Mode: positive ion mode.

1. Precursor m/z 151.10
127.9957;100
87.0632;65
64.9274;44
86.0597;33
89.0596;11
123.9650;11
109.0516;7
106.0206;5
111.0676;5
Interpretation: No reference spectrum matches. No formula scored well. Low-mass fragments fit 86.0597 C4H8NO+. Retention 374 s.

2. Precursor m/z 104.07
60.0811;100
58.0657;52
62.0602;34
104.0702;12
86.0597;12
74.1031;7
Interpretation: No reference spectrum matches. No formula scored well. Low-mass fragments fit 86.0597 C4H8NO+, 62.0602 C2H8NO+, 60.0811 C3H10N+. Retention 370 s.

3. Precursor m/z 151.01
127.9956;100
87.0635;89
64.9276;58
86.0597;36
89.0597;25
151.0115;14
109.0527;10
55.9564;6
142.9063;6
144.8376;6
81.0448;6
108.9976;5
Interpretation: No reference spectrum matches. No formula scored well. Retention 376 s.

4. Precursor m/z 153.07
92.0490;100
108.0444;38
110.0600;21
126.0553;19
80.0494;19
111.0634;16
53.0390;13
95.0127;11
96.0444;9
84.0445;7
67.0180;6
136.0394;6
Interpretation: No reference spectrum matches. No formula scored well. Retention 374 s.

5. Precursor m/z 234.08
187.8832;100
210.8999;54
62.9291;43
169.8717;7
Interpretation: Likely inorganic or metal-containing ion. (p = 0.80). Retention 379 s.

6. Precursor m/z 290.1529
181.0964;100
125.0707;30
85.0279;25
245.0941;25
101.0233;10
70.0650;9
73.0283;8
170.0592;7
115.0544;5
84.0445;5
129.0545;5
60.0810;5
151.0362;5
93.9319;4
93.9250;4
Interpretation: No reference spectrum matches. No formula scored well. Low-mass fragments fit 129.0545 C6H9O3+, 125.0707 C6H9N2O+, 115.0544 C9H7+, 101.0233 C4H5O3+, 85.0279 C4H5O2+, 84.0445 C4H6NO+, 73.0283 C3H5O2+, 70.0650 C4H8N+. Retention 372 s.

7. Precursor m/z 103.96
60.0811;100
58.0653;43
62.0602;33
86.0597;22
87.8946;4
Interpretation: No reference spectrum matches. No formula scored well. Retention 374 s.

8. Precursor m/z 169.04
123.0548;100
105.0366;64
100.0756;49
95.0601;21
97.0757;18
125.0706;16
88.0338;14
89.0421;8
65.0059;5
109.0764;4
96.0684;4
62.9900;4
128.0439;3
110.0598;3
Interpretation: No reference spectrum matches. No formula scored well. Low-mass fragments fit 95.0601 C5H7N2+. Retention 381 s.

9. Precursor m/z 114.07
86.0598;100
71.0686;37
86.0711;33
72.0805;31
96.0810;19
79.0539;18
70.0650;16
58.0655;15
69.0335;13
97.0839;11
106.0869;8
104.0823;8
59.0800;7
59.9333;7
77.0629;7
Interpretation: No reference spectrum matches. No formula scored well. Retention 385 s.

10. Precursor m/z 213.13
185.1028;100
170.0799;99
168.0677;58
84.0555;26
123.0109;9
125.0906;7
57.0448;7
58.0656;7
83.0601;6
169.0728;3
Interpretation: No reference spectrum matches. No formula scored well. Retention 373 s.

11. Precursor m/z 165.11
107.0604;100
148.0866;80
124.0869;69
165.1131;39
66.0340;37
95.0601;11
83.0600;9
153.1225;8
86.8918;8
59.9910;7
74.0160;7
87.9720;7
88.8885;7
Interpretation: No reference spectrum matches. No formula scored well. Low-mass fragments fit 83.0600 C4H7N2+. Retention 381 s.

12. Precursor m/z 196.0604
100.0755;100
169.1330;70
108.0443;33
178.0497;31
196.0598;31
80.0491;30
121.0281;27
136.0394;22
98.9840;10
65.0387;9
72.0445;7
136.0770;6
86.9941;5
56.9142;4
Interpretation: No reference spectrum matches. No formula scored well. Low-mass fragments fit 121.0281 C7H5O2+, 108.0443 C6H6NO+, 80.0491 C5H6N+, 72.0445 C3H6NO+, 65.0387 C5H5+. Retention 377 s.

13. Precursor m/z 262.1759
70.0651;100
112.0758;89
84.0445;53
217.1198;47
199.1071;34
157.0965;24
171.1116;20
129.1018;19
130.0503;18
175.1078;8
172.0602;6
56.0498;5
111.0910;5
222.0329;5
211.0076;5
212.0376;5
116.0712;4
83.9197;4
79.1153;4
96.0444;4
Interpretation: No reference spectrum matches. No formula scored well. Low-mass fragments fit 130.0503 C5H8NO3+, 129.1018 C6H13N2O+, 112.0758 C6H10NO+, 84.0445 C4H6NO+, 70.0651 C4H8N+, 56.0498 C3H6N+. Retention 372 s.

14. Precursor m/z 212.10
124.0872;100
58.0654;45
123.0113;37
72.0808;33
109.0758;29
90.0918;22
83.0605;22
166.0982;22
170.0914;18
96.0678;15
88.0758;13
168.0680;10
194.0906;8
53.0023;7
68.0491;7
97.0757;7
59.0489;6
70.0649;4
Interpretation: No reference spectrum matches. No formula scored well. Low-mass fragments fit 97.0757 C5H9N2+, 90.0918 C4H12NO+, 88.0758 C4H10NO+, 83.0605 C4H7N2+, 72.0808 C4H10N+, 68.0491 C4H6N+, 59.0489 C3H7O+, 58.0654 C3H8N+. Retention 377 s.

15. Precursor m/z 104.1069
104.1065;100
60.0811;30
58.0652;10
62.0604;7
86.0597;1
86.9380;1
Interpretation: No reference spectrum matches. No formula scored well. Low-mass fragments fit 62.0604 C2H8NO+, 60.0811 C3H10N+, 58.0652 C3H8N+. Retention 384 s.

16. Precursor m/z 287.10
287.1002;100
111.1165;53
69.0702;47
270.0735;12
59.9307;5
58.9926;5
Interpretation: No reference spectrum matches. No formula scored well. Low-mass fragments fit 69.0702 C5H9+. Retention 373 s.

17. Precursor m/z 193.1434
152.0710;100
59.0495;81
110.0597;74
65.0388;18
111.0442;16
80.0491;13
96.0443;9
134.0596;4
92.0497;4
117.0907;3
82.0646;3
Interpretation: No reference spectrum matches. No formula scored well. Low-mass fragments fit 80.0491 C5H6N+, 59.0495 C3H7O+. Retention 377 s.

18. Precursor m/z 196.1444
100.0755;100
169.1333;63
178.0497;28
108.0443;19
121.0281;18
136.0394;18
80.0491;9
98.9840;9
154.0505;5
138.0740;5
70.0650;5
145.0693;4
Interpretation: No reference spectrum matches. No formula scored well. Low-mass fragments fit 169.1333 C9H17N2O+, 108.0443 C6H6NO+, 100.0755 C5H10NO+, 80.0491 C5H6N+. Retention 381 s.

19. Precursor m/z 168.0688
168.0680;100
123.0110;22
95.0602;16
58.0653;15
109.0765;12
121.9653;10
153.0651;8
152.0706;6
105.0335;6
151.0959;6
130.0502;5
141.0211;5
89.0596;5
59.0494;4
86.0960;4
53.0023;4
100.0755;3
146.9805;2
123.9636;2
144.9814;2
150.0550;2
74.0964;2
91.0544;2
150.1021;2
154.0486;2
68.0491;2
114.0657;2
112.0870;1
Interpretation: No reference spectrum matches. No formula scored well. Low-mass fragments fit 91.0544 C7H7+, 89.0596 C4H9O2+, 86.0960 C5H12N+, 74.0964 C4H12N+, 59.0494 C3H7O+, 58.0653 C3H8N+. Retention 376 s.

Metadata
MS platform: Q Exactive
Sample: run type: pooled QC; method: pHILIC, Q Exactive, positive mode MS/MS
Dataset: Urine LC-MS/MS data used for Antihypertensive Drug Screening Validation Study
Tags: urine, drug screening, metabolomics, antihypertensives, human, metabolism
